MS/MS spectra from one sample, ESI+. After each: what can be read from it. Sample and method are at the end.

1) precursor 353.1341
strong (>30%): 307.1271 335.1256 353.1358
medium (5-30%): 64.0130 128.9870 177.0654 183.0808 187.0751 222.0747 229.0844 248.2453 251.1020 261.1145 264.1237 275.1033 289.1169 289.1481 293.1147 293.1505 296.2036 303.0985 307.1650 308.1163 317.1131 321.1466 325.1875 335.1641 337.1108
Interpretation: Ion formula probably C16H21N2O7+. This scan alone may not settle the call. Retention 2.6 min.

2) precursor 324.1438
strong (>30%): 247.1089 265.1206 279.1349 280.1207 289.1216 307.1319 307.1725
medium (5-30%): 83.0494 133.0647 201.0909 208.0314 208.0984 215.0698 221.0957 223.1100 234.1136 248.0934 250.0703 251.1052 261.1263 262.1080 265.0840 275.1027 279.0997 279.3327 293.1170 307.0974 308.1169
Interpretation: Ion formula probably C16H22NO6+. This spectrum alone may not be enough to confirm it. Much of the strong signal is not assigned to this ion. Retention 1.6 min.

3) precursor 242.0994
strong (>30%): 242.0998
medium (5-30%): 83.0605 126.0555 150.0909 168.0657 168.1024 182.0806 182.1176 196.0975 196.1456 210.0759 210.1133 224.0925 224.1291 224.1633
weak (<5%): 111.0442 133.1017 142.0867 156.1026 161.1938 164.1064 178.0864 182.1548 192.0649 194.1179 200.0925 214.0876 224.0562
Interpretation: Small ions: 168.0657 C8H10NO3+, 142.0867 C7H12NO2+, 83.0605 C4H7N2+. No confident formula. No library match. Retention 1.2 min.

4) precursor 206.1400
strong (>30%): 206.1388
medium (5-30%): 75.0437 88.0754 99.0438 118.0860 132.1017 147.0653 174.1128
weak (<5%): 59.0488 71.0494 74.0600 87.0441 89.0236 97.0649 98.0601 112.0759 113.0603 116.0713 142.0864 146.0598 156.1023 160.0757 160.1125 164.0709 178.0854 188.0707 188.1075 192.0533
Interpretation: Likely formula C9H19NO4 ([M+H]+, ion C9H20NO4+). Retention 1.1 min.
Peaks: 59.0488 = C3H7O+; 71.0494 = C4H7O+; 74.0600 = C3H8NO+; 75.0437 = C3H7O2+; 87.0441 = C4H7O2+; 88.0754 = C4H10NO+; 89.0236 = C3H5O3+; 97.0649 = C6H9O+; 98.0601 = C5H8NO+; 99.0438 = C5H7O2+; 112.0759 = C6H10NO+ (C3H10O3 lost); 113.0603 = C6H9O2+ (C3H11NO2 lost); 116.0713 = C5H10NO2+ (C4H10O2 lost); 118.0860 = C5H12NO2+ (C4H8O2 lost); 132.1017 = C6H14NO2+ (C3H6O2 lost); 142.0864 = C7H12NO2+ (C2H8O2 lost); 147.0653 = C6H11O4+ (C3H9N lost); 156.1023 = C8H14NO2+ (CH6O2 lost); 174.1128 = C8H16NO3+ (CH4O lost); 206.1388 = C9H20NO4+ precursor

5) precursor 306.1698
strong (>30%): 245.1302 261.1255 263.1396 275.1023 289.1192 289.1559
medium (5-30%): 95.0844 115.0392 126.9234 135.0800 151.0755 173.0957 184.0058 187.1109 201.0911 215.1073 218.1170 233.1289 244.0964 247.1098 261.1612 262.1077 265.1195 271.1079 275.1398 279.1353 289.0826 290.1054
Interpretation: Ion formula probably C17H24NO4+. Much of the strong signal is not assigned to this ion. Retention 2.5 min.

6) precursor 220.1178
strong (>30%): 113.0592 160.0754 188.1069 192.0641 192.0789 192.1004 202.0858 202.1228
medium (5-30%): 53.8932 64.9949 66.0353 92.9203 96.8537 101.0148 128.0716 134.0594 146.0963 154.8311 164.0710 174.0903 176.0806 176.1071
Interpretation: Composition C9H18NO5+; not identified further. This ion alone may not settle the call. Retention 1.4 min.

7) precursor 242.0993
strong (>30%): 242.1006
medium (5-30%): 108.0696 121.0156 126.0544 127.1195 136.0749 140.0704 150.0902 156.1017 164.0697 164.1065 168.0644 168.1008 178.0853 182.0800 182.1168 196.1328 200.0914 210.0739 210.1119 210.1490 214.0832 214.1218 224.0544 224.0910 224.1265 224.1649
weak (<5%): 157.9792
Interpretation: Mass differences fit CH4O to 210.0739. Small ions: 156.1017 C8H14NO2+. No confident formula. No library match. Retention 1.6 min.

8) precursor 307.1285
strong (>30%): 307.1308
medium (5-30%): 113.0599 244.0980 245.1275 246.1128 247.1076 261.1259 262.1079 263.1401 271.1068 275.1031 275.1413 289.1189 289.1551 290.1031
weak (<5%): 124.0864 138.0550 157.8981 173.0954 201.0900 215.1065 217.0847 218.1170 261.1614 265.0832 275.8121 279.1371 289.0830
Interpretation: Mass differences fit NH3 to 290.1031, H2O to 289.1189, CH4O to 275.1031, CH3NO to 262.1079. Small ions: 138.0550 C7H8NO2+, 124.0864 C6H10N3+, 113.0599 C6H9O2+. No confident formula. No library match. Retention 2.5 min.

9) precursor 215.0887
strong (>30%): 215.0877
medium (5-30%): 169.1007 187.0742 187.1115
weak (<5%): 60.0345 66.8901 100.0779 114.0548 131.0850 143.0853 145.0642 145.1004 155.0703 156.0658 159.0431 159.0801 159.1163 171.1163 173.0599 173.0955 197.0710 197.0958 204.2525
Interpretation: Probably not a sample metabolite as such: calcium adduct ion, CaC8H19N2S+. Retention 1.4 min.

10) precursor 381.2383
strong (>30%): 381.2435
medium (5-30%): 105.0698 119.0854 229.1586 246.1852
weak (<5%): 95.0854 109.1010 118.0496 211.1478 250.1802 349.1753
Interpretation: Ranked ion formulas (unconfirmed): C20H33N2O5+, score 0.90. If right, neutral C20H32N2O5, [M+H]+. Under C20H33N2O5+: peaks explained: 250.1802 C15H24NO2+, 246.1852 C16H24NO+, 229.1586 C16H21O+, 119.0854 C9H11+, 118.0496 C4H8NO3+, 109.1010 C8H13+, 105.0698 C8H9+, 95.0854 C7H11+. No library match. Retention 0.8 min.

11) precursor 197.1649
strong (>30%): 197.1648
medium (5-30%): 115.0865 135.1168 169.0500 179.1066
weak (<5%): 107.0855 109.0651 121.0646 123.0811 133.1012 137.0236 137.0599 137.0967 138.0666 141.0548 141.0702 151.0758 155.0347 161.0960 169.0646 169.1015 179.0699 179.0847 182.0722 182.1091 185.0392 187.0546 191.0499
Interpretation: Small ions: 135.1168 C10H15+, 115.0865 C5H11N2O+, 109.0651 C7H9O+, 107.0855 C8H11+. No confident formula. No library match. Retention 2.0 min.

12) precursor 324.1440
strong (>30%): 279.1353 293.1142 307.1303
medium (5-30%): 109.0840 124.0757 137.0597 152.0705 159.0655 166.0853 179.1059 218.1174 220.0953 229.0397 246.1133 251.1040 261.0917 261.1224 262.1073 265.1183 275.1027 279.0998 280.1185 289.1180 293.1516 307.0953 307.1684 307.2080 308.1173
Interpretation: Small ions: 159.0655 C7H11O4+, 152.0705 C8H10NO2+, 137.0597 C8H9O2+, 124.0757 C7H10NO+. No confident formula. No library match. Retention 2.4 min.

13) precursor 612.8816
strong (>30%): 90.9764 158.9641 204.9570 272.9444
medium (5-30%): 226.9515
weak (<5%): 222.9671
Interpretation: Reads as inorganic or metal-containing ion. Retention 0.7 min.

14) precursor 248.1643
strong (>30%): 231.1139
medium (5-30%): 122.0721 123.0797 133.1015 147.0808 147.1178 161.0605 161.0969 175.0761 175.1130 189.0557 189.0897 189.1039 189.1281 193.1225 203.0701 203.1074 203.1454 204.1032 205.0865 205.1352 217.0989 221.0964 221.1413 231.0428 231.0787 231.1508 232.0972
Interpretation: Mass differences fit C2H7N to 203.1074, C3H9N to 189.0897. Small ions: 133.1015 C10H13+. No confident formula. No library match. Retention 1.7 min.

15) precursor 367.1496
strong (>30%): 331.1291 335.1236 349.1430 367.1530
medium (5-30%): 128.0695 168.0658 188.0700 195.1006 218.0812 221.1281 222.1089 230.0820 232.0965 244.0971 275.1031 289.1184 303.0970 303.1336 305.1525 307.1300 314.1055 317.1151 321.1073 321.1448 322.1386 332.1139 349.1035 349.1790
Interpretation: Mass differences fit CH4O to 335.1236, 2 H2O to 331.1291, CH2O2 to 321.1448, CH2O2 + H2O to 303.1336. Small ions: 168.0658 C8H10NO3+. No confident formula. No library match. Retention 2.9 min.

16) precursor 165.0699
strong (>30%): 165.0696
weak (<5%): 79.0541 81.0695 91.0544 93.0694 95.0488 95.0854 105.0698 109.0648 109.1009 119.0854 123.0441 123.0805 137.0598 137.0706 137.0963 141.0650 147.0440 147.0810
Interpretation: No confident formula. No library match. Retention 1.5 min.

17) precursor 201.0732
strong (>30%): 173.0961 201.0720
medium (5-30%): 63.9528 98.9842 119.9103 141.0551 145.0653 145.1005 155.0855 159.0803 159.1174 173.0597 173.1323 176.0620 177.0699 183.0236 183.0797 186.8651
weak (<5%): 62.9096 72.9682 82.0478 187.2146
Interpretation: Small ions: 155.0855 C12H11+. No confident formula. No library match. Retention 1.0 min.

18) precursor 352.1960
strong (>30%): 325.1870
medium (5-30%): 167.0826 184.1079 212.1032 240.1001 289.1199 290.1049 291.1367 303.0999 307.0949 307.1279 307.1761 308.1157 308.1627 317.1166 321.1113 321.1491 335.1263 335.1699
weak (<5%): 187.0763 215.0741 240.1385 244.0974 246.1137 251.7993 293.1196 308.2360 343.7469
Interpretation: Ion formula probably C15H30NO8+. This scan alone may not settle the call. Retention 1.9 min.

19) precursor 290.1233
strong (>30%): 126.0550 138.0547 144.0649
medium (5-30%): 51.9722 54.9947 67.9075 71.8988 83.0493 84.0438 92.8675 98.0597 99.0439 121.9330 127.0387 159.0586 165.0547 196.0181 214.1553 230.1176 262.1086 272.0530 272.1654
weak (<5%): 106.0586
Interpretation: Likely formula C12H19NO7 ([M+H]+, ion C12H20NO7+). Retention 2.1 min.
Structure candidates, most likely first: C=C(C)C(=O)OCC1OC(O)C(NC(C)=O)C(O)C1O as [M+H]+, p=0.13; C=C(C)C(=O)OC1OC(CO)C(O)C(O)C1NC(C)=O as [M+H]+, p=0.13; COC(=O)C(C)OC1C(O)C(CO)OC(O)C1NC(C)=O as [M+H-H2O]+ (in silico), p=0.04; COC(=O)C(C)OC1C(O)C2COC(O2)C1NC(C)=O as [M+H]+ (in silico), p=0.03; not listed, p=0.67
Peaks: 83.0493 = C5H7O+; 84.0438 = C4H6NO+; 98.0597 = C5H8NO+; 99.0439 = C5H7O2+; 126.0550 = C6H8NO2+; 127.0387 = C6H7O3+; 138.0547 = C7H8NO2+; 144.0649 = C6H10NO3+; 165.0547 = C9H9O3+

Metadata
Source given for the study: environmental samples
MS platform: Q Exactive
Preparation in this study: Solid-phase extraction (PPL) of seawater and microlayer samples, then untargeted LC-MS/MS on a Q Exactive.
Setting: seaspray mesocosm
Extract: solid-phase extraction (PPL)
Material: total organic matter
Study: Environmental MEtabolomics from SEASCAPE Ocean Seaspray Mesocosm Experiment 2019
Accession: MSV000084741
